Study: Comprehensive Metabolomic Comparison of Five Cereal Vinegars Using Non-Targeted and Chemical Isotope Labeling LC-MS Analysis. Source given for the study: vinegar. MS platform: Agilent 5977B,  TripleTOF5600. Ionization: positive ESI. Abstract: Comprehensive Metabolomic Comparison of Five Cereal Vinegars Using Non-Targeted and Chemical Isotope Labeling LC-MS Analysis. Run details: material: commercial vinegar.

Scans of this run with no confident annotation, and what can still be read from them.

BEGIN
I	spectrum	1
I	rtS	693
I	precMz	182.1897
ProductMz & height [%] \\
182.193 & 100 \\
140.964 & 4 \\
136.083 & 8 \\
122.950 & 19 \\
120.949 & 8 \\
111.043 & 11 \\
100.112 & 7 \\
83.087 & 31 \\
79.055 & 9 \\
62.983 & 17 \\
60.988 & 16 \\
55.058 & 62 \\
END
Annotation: Low-mass fragments fit 100.112 C6H14N+. No formula scored well. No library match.

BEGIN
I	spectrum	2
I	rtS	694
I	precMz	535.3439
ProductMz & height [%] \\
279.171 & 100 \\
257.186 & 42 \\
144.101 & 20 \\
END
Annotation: C26H48N4NaO6+; most likely C13H24N2O3 as [2M+Na]+. No structure assigned. Class: Carboxylic acids and derivatives. Another ion of the same compound would help confirm this. (p = 0.82)

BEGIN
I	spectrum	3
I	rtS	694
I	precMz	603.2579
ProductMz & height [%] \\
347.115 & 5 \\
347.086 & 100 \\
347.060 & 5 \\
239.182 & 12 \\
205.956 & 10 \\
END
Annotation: Ion formula probably C29H36N6NaO7+. Another ion of the same compound would help confirm this. (p = 0.66)

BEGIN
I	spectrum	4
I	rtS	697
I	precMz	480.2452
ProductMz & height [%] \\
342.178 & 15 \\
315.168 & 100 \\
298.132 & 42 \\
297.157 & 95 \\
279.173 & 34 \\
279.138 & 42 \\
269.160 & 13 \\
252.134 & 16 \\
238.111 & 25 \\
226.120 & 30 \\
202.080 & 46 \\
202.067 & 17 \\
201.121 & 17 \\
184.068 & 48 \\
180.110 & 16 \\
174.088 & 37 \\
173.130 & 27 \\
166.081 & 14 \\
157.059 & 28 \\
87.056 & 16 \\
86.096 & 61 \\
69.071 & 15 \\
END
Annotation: Low-mass fragments fit 87.056 C3H7N2O+, 86.096 C5H12N+. Commonly read as 86.096 (leucine or isoleucine immonium), though other structures fit. No formula scored well. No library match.

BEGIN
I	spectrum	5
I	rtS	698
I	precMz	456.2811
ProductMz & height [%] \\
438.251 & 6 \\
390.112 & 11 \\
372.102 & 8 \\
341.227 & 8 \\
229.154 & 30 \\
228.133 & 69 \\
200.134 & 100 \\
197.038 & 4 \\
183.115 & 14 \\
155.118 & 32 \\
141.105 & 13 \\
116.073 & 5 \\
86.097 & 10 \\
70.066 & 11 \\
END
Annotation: Ion formula probably C21H38N5O6+. The call may need more than this one scan.

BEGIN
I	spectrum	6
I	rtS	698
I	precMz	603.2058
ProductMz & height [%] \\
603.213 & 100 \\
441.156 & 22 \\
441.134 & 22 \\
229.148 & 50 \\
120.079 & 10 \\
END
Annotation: Mass differences fit C6H10O5 to 441.156. Formula candidates: C34H37O6P2+ (score 0.13, explains 94%). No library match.

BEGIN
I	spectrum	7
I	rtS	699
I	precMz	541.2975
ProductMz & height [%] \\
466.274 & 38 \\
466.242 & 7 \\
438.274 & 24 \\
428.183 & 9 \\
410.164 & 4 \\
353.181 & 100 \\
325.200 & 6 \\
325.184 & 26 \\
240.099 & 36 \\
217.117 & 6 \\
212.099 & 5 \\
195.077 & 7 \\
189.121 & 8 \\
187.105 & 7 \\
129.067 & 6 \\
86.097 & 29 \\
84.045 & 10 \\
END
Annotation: Main product ions: 325.184 C10H25N6O6+, 240.099 C10H14N3O4+, 86.097 C5H12N+. C24H41N6O8+; most likely C24H40N6O8 as [M+H]+. No structure assigned. (p = 0.89)

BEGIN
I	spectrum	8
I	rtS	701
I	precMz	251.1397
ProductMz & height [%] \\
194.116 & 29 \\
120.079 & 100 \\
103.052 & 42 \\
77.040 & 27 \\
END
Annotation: C13H19N2O3+; most likely C13H18N2O3 as [M+H]+. No structure assigned. Class: Carboxylic acids and derivatives. (p = 0.89).
Ranked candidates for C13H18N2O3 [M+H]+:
- 3-phenyl-2-(propan-2-ylcarbamoylamino)propanoic acid, CC(C)NC(=O)NC(Cc1ccccc1)C(=O)O (0.08)
- 3-phenyl-2-(propylcarbamoylamino)propanoic acid, CCCNC(=O)NC(Cc1ccccc1)C(=O)O (in silico) (0.07)
- ethyl 2-(methylcarbamoylamino)-3-phenylpropanoate, CCOC(=O)C(Cc1ccccc1)NC(=O)NC (0.06)
- not listed (0.79)
